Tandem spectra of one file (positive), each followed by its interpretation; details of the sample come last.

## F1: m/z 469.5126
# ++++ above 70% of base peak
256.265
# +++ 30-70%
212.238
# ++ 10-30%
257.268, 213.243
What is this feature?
Ranked ion formulas (unconfirmed): C30H65N2O+ 0.21. Retention 35.7 min.

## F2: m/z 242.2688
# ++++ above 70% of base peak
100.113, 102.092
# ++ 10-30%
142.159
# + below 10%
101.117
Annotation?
No annotation. Retention 35.5 min.

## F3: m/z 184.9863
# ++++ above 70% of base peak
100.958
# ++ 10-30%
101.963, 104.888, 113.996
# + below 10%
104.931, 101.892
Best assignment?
Reads as inorganic or metal-containing ion. (p = 0.80). Retention 35.7 min.

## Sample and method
MS platform: 6530 QTOF/MS
Run type: blank
Dataset: sildenafil citrate in vitro metabolism data at human, rat, mouse, monkey, dog microsome
Accession: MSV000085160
